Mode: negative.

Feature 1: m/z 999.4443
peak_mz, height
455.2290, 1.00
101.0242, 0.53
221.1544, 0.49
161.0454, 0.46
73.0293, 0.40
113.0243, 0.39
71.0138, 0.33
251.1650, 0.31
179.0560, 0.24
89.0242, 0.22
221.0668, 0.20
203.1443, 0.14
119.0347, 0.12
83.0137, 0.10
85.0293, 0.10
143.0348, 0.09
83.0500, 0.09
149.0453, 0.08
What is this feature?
Best ion formula, uncertain: C48H71O22-. Collision energy 27.5.
Peak formulas, by exact mass: 455.2290: C23H35O9-; 251.1650: C15H23O3-; 221.1544: C14H21O2-; 221.0668: C8H13O7-; 203.1443: C14H19O-; 179.0560: C6H11O6-; 161.0454: C6H9O5-; 149.0453: C5H9O5-; 143.0348: C6H7O4-; 119.0347: C4H7O4-; 113.0243: C5H5O3-; 101.0242: C4H5O3-; 89.0242: C3H5O3-; 85.0293: C4H5O2-; 83.0500: C5H7O-; 83.0137: C4H3O2-; 73.0293: C3H5O2-; 71.0138: C3H3O2-

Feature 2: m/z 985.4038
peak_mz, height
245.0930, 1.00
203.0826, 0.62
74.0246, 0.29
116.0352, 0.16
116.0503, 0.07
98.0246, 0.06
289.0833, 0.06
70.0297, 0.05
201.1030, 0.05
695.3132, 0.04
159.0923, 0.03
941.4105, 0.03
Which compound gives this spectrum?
Fragments with one fitting formula: 116.0503 C8H6N-, 116.0352 C4H6NO3-, 98.0246 C4H4NO2-, 74.0246 C2H4NO2-, 70.0297 C3H4NO-. Collision energy 27.5.

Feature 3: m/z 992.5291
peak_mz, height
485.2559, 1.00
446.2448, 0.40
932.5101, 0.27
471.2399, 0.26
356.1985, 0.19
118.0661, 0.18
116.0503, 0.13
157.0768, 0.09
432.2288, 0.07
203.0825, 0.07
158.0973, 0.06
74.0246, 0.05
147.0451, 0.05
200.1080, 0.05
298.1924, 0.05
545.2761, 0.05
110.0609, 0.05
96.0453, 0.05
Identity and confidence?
Neutral losses: C2H4O2 to 932.5101. Fragments with one fitting formula: 158.0973 C11H12N-, 118.0661 C8H8N-, 116.0503 C8H6N-, 74.0246 C2H4NO2-. Collision energy 27.5.

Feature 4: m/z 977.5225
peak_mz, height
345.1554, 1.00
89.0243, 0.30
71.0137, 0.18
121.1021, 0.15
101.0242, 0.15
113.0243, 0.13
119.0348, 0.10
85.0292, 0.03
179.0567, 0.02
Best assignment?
Fragments with one fitting formula: 121.1021 C9H13-, 113.0243 C5H5O3-, 101.0242 C4H5O3-, 89.0243 C3H5O3-, 71.0137 C3H3O2-. Collision energy 27.5.

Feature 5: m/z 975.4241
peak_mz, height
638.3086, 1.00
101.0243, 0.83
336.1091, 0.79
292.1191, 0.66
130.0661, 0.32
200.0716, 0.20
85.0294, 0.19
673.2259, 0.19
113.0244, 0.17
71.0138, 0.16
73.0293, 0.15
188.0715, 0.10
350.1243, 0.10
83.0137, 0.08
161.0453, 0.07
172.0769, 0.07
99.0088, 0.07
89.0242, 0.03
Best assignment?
Fragments with one fitting formula: 130.0661 C9H8N-, 113.0244 C5H5O3-, 101.0243 C4H5O3-, 99.0088 C4H3O3-, 85.0294 C4H5O2-, 83.0137 C4H3O2-, 73.0293 C3H5O2-, 71.0138 C3H3O2-. Collision energy 27.5.

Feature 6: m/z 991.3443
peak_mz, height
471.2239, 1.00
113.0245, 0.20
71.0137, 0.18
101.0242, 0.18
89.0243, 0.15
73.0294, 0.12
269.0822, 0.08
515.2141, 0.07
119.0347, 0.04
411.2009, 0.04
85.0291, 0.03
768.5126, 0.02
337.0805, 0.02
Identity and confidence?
Fragments with one fitting formula: 113.0245 C5H5O3-, 101.0242 C4H5O3-, 89.0243 C3H5O3-, 73.0294 C3H5O2-, 71.0137 C3H3O2-. Collision energy 27.5.

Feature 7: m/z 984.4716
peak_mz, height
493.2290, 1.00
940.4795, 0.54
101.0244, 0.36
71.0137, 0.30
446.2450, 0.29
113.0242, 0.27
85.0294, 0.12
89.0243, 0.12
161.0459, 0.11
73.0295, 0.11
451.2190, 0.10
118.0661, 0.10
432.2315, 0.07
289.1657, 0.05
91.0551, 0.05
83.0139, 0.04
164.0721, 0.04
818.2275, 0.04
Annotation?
Fragments with one fitting formula: 161.0459 C6H9O5-, 118.0661 C8H8N-, 113.0242 C5H5O3-, 101.0244 C4H5O3-, 89.0243 C3H5O3-, 85.0294 C4H5O2-, 73.0295 C3H5O2-, 71.0137 C3H3O2-. Collision energy 27.5.

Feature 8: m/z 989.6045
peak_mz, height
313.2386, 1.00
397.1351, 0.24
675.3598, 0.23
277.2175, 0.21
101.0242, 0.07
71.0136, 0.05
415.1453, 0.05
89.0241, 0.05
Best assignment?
Fragments with one fitting formula: 101.0242 C4H5O3-, 71.0136 C3H3O2-. Collision energy 27.5.

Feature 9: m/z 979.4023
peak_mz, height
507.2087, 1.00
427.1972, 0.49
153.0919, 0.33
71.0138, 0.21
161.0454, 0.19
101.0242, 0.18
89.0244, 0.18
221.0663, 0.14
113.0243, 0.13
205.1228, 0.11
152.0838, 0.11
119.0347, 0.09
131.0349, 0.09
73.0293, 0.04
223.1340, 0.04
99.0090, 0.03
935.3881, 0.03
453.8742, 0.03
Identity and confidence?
Fragments with one fitting formula: 113.0243 C5H5O3-, 101.0242 C4H5O3-, 89.0244 C3H5O3-, 71.0138 C3H3O2-. Collision energy 27.5.

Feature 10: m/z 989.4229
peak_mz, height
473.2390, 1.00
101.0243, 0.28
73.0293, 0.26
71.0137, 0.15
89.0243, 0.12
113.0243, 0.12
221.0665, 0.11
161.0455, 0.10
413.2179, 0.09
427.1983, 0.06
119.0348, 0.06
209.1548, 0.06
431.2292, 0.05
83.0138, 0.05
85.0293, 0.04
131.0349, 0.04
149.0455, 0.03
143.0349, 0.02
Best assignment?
Fragments with one fitting formula: 113.0243 C5H5O3-, 101.0243 C4H5O3-, 89.0243 C3H5O3-, 73.0293 C3H5O2-, 71.0137 C3H3O2-. Collision energy 27.5.

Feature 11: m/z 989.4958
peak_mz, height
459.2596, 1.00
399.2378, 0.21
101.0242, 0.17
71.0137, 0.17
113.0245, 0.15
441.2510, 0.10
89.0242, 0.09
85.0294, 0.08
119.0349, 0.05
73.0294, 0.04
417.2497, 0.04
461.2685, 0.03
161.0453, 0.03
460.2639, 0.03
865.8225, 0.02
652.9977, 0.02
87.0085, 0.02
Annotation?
Best ion formula, uncertain: C48H77O21-. Collision energy 27.5.
Peak formulas, by exact mass: 459.2596: C23H39O9-; 441.2510: C23H37O8-; 417.2497: C21H37O8-; 119.0349: C4H7O4-; 113.0245: C5H5O3-; 101.0242: C4H5O3-; 89.0242: C3H5O3-; 85.0294: C4H5O2-; 73.0294: C3H5O2-; 71.0137: C3H3O2-

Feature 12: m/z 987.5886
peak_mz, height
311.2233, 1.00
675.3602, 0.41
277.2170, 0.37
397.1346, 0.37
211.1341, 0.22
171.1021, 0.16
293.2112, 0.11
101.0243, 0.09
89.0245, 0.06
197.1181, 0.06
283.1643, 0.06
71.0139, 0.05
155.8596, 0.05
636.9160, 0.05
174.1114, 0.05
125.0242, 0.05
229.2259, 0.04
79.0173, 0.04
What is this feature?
Fragments with one fitting formula: 101.0243 C4H5O3-, 89.0245 C3H5O3-, 71.0139 C3H3O2-. Collision energy 27.5.

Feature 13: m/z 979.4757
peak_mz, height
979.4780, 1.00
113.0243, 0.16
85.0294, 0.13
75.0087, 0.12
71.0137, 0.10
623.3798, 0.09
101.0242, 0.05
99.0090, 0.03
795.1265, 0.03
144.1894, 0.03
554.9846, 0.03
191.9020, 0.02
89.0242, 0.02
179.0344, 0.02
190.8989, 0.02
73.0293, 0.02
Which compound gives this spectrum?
Best ion formula, uncertain: C46H75O22-. Collision energy 27.5.
Peak formulas, by exact mass: 979.4780: C46H75O22- precursor; 623.3798: C34H55O10-; 179.0344: C9H7O4-; 113.0243: C5H5O3-; 101.0242: C4H5O3-; 99.0090: C4H3O3-; 89.0242: C3H5O3-; 85.0294: C4H5O2-; 75.0087: C2H3O3-; 73.0293: C3H5O2-; 71.0137: C3H3O2-

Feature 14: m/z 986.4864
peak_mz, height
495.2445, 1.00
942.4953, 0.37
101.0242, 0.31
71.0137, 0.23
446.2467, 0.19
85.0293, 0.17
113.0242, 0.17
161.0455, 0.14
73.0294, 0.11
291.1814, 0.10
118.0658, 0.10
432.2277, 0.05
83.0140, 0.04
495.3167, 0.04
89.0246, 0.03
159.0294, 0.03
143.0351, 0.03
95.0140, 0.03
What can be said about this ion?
Fragments with one fitting formula: 113.0242 C5H5O3-, 101.0242 C4H5O3-, 85.0293 C4H5O2-, 73.0294 C3H5O2-, 71.0137 C3H3O2-. Collision energy 27.5.

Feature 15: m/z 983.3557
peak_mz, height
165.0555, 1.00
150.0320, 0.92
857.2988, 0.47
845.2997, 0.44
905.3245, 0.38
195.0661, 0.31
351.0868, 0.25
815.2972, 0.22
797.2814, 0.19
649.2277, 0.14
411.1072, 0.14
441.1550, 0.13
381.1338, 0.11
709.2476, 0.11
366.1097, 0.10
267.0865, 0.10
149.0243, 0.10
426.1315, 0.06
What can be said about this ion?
Best ion formula, uncertain: C49H59O21-. Likely class: Lignan glycosides. Collision energy 27.5.
Peak formulas, by exact mass: 905.3245: C47H53O18- loss of C2H6O3; 815.2972: C37H51O20-; 441.1550: C24H25O8-; 381.1338: C22H21O6-; 351.0868: C20H15O6-; 195.0661: C10H11O4-; 165.0555: C9H9O3-; 150.0320: C8H6O3-•; 149.0243: C8H5O3-

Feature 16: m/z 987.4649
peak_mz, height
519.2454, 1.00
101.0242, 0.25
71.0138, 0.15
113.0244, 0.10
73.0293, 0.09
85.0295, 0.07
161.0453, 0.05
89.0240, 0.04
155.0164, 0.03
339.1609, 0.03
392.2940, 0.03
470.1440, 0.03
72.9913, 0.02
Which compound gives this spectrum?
Best ion formula, uncertain: C44H75O24-. Collision energy 27.5.
Candidates for C44H76O24 [M-H]-, with the chance of each: CC(=COC1OC(CO)C(O)C(OC2OC(C)C(O)C(O)C2O)C1OC1OC(C)C(O)C(O)C1O)CCC=C(C)CCCC(C)COC1OC(CO)C(O)C(O)C1OC1OC(C)C(O)C(O)C1O, p=0.17; something else, p=0.83
Peak formulas, by exact mass: 519.2454: C24H39O12-; 161.0453: C6H9O5-; 113.0244: C5H5O3-; 101.0242: C4H5O3-; 85.0295: C4H5O2-; 73.0293: C3H5O2-; 71.0138: C3H3O2-

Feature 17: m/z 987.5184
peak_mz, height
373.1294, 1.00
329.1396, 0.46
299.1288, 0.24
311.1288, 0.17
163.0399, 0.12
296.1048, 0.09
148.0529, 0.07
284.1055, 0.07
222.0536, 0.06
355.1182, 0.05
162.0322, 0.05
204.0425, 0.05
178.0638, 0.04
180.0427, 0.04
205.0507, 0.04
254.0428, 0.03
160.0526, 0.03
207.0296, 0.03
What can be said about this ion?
Best ion formula, uncertain: C49H79O20-. Collision energy 27.5.
Peak formulas, by exact mass: 373.1294: C20H21O7-; 355.1182: C20H19O6-; 329.1396: C19H21O5-; 311.1288: C19H19O4-; 299.1288: C18H19O4-; 205.0507: C11H9O4-; 163.0399: C9H7O3-

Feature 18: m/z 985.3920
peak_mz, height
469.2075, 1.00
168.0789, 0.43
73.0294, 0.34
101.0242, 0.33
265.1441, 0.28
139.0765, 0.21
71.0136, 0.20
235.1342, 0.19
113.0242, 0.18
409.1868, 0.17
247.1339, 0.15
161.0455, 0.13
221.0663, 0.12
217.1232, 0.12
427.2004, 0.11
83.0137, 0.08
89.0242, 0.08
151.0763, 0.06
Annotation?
Fragments with one fitting formula: 113.0242 C5H5O3-, 101.0242 C4H5O3-, 89.0242 C3H5O3-, 83.0137 C4H3O2-, 73.0294 C3H5O2-, 71.0136 C3H3O2-. Collision energy 27.5.

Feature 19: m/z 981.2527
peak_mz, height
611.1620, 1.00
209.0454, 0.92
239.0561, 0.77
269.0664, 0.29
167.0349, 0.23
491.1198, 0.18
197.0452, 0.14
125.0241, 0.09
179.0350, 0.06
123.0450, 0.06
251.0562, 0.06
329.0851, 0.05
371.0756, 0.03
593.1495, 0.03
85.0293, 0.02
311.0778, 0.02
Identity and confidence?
Best ion formula, uncertain: C43H49O26-. Collision energy 27.5.
Peak formulas, by exact mass: 611.1620: C27H31O16-; 491.1198: C23H23O12-; 269.0664: C12H13O7-; 251.0562: C12H11O6-; 239.0561: C11H11O6-; 209.0454: C10H9O5-; 197.0452: C9H9O5-; 179.0350: C9H7O4-; 167.0349: C8H7O4-; 125.0241: C6H5O3-; 123.0450: C7H7O2-

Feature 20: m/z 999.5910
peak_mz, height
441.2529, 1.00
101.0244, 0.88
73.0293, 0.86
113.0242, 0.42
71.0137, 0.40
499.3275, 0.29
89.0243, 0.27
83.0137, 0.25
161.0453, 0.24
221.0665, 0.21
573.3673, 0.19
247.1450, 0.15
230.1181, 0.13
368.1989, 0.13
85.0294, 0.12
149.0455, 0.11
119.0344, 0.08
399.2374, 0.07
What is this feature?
Best ion formula, uncertain: C52H87O18-. Collision energy 27.5.
Peak formulas, by exact mass: 573.3673: C30H53O10-; 499.3275: C27H47O8-; 368.1989: C23H28O4-•; 221.0665: C8H13O7-; 161.0453: C6H9O5-; 149.0455: C5H9O5-; 119.0344: C4H7O4-; 113.0242: C5H5O3-; 101.0244: C4H5O3-; 89.0243: C3H5O3-; 85.0294: C4H5O2-; 83.0137: C4H3O2-; 73.0293: C3H5O2-; 71.0137: C3H3O2-

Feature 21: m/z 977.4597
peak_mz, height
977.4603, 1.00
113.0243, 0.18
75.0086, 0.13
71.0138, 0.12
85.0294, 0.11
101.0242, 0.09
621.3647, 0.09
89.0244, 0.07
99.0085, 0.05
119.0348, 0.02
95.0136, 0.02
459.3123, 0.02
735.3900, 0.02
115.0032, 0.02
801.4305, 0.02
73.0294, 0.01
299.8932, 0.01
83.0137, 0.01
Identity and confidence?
Best ion formula, uncertain: C46H73O22-. Collision energy 27.5.
Peak formulas, by exact mass: 977.4603: C46H73O22- precursor; 801.4305: C40H65O16-; 621.3647: C34H53O10-; 459.3123: C28H43O5-; 119.0348: C4H7O4-; 115.0032: C4H3O4-; 113.0243: C5H5O3-; 101.0242: C4H5O3-; 99.0085: C4H3O3-; 95.0136: C5H3O2-; 89.0244: C3H5O3-; 85.0294: C4H5O2-; 83.0137: C4H3O2-; 75.0086: C2H3O3-; 73.0294: C3H5O2-; 71.0138: C3H3O2-

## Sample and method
Source given for the study: Selaginella moellendorffii
Acquired on: Q Exactive
Dataset: Reference metabolome of Selaginella moellendorffii, several tissues, redundant spectra removed
